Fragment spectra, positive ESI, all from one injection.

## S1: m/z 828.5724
643.5663 (999), 184.0739 (154), 181.8169 (133), 282.1129 (100, C17H16NO3+)
Call: Tentative composition C43H84NNaO10P+. Another ion of the same compound would help confirm this.

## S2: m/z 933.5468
283.0193 (999, C6H13NaO9P+), 673.5128 (291, C36H75NaO7P+), 933.5375 (79, C49H83NaO13P+ precursor), 870.7854 (51), 432.0280 (49), 651.5162 (47), 339.1972 (46, C22H27O3+), 279.0232 (44, C7H13NaO8P+), 191.9216 (40), 104.0686 (37)
Call: C49H83NaO13P+; most likely C49H83O13P as [M+Na]+. No structure assigned.

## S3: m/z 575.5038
575.5024 (999, C37H67O4+ precursor), 95.0855 (322, C7H11+), 81.0698 (214, C6H9+), 109.1011 (188, C8H13+), 83.0856 (177, C6H11+), 67.0545 (170, C5H7+), 69.0700 (161, C5H9+), 121.1010 (87, C9H13+), 97.1013 (82, C7H13+), 135.1165 (67, C10H15+), 265.2521 (67, C18H33O+), 123.1169 (65, C9H15+), 71.0858 (52, C5H11+), 57.0702 (51, C4H9+), 544.6344 (48), 545.1740 (48), 181.7896 (46), 547.8089 (44)
Call: C37H67O4+; most likely C37H68O5 as [M+H-H2O]+. No structure assigned.

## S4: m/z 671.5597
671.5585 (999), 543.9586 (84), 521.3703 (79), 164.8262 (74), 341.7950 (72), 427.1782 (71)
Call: Likely inorganic or metal-containing ion.

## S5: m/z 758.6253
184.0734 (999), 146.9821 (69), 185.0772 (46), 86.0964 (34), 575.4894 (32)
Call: Lipid SM 38:2;O2 (C43H85N2O6P, [M+H]+); chains and positions are not fixed. What was isolated is the M+1 isotope of that ion.

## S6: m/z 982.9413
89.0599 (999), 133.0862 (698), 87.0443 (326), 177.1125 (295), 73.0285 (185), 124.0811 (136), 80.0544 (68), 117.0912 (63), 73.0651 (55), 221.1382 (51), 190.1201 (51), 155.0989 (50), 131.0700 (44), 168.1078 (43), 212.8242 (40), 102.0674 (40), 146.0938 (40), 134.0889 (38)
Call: Fragments with one fitting formula: 133.0862 C6H13O3+, 117.0912 C6H13O2+, 89.0599 C4H9O2+, 87.0443 C4H7O2+, 73.0651 C4H9O+, 73.0285 C3H5O2+. Possible markers: 133.0862 (polyethylene glycol unit), 89.0599 (polyethylene glycol unit).

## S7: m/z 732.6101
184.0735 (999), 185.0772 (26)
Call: Ion formula C41H84N2O6P+; adduct and structure open. What was isolated is the M+1 isotope of that ion.

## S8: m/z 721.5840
184.0735 (999, C5H15NO4P+), 185.0771 (377), 186.0779 (299), 721.5824 (52, C39H82N2O7P+ precursor), 187.0816 (34)
Call: C39H82N2O7P+; most likely C39H81N2O7P as [M+H]+. No structure assigned.

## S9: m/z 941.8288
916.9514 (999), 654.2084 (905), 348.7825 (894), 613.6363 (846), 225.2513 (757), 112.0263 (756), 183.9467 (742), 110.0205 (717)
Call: Tentative composition C59H109N2O6+. Another ion of the same compound would help confirm this. Much of the strong signal is not assigned to this ion.

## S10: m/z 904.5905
627.5348 (999, C41H71O4+), 339.2895 (467, C21H39O3+), 394.3436 (35), 173.1987 (32)
Call: Likely the lipid PI 38:4 (C47H83O13P, [M+NH4]+).

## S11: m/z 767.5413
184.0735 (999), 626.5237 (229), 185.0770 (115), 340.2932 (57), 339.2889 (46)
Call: Ion formula C43H77NO8P+; adduct and structure open. What was isolated is the M+1 isotope of that ion.

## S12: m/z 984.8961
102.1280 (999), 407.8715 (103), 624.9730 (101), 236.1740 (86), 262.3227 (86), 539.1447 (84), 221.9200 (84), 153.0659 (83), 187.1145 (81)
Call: Tentative composition C63H118NO6+.

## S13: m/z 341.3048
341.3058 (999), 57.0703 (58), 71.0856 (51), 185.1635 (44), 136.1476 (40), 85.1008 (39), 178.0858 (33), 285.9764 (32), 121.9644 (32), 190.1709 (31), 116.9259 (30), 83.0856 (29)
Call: C21H41O3+; most likely C21H40O3 as [M+H]+. No structure assigned.

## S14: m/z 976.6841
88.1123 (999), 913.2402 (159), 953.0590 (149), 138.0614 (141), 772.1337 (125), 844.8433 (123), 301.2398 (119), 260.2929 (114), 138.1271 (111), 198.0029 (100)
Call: Fragments with one fitting formula: 138.1271 C9H16N+, 88.1123 C5H14N+.

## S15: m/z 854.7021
184.0735 (999, C5H15NO4P+), 713.6388 (54), 71.2603 (24), 137.2617 (24), 90.1575 (24), 124.6644 (22), 108.7514 (22)
Call: Likely the lipid PC O-42:3 (C50H96NO7P, [M+H]+).

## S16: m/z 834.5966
651.5345 (999), 146.9823 (856, C2H5NaO4P+), 775.5275 (413, C43H77NaO8P+ (C3H9N lost)), 184.0740 (411), 834.5953 (386, C46H86NNaO8P+ precursor), 86.0967 (200, C5H12N+), 629.5588 (161), 326.3627 (107), 242.9247 (100), 131.0547 (94), 97.1015 (92, C7H13+)
Call: C46H86NNaO8P+; most likely C46H86NO8P as [M+Na]+. No structure assigned.

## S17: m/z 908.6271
631.5662 (999, C41H75O4+), 449.2164 (110), 298.8174 (100), 107.6853 (97), 87.5767 (95), 63.5342 (88), 68.8193 (82)
Call: A weak lead: PI 38:2, C47H87O13P, [M+NH4]+. This scan alone may not settle the call.

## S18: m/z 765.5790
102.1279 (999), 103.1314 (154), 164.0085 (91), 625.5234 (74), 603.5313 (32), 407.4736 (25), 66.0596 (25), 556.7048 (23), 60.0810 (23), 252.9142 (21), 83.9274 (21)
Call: Tentative composition C45H82O7P+. Another ion of the same compound would help confirm this. Much of the strong signal is not assigned to this ion.

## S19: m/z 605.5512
605.5500 (999, C39H73O4+ precursor), 95.0857 (206, C7H11+), 109.1013 (197, C8H13+), 81.0701 (165, C6H9+), 97.1013 (155, C7H13+), 83.0857 (135, C6H11+), 57.0702 (127, C4H9+), 71.0857 (120, C5H11+), 265.2528 (115, C18H33O+), 69.0701 (104, C5H9+), 135.1164 (96, C10H15+), 111.1171 (50, C8H15+), 67.0546 (49, C5H7+), 121.1010 (42, C9H13+), 85.1015 (41, C6H13+), 149.1326 (37, C11H17+), 123.1168 (30, C9H15+), 92.0116 (26)
Call: Tentative composition C39H73O4+.

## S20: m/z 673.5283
184.0735 (999, C5H15NO4P+)
Call: C37H74N2O6P+; most likely C37H73N2O6P as [M+H]+. No structure assigned.

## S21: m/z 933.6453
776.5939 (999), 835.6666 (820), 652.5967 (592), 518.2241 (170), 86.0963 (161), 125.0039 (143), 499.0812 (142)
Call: Mass differences fit H3PO4 to 835.6666. Fragments with one fitting formula: 86.0963 C5H12N+. Possible markers: 86.0963 (leucine or isoleucine immonium).

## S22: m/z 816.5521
184.0737 (999, C5H15NO4P+), 816.5464 (493, C47H79NO8P+ precursor), 185.0771 (232), 532.2847 (57, C29H43NO6P+), 446.1237 (42), 77.9112 (39)
Call: Tentative composition C47H79NO8P+.

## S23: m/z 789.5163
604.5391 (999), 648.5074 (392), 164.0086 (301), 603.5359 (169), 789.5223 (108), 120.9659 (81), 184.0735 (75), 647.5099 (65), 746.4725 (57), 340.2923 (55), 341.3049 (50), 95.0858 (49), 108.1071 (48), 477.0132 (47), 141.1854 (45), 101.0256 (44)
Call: Tentative composition C44H79KO7P+. Another ion of the same compound would help confirm this.

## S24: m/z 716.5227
184.0735 (999, C5H15NO4P+), 636.5886 (38), 642.7293 (35), 100.9055 (32)
Call: C39H75NO8P+; most likely C39H74NO8P as [M+H]+. No structure assigned.

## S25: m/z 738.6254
264.2687 (999, C18H34N+), 738.6334 (125, C44H84NO7+ precursor), 576.5704 (78, C38H74NO2+), 558.5610 (74, C38H72NO+), 282.2797 (74, C18H36NO+), 252.2687 (67, C17H34N+), 560.5765 (29)
Call: Likely the lipid HexCer 38:1;O2 (C44H85NO8, [M+H-H2O]+).

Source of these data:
Source: Homo sapiens
Mass spectrometer: Thermo Q Exactive Orbitrap
Study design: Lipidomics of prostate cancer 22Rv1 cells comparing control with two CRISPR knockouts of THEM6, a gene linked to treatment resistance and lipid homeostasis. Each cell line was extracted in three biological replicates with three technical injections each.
This injection: material: prostate cancer cells; strain: 22Rv1; extract: butanol-methanol 1:1; genotype: THEM6 knockout 2 (CRISPR); chromatography: Reversed phase; Acquity CSH C18 (100 x 2.1mm, 1.7um)
Study: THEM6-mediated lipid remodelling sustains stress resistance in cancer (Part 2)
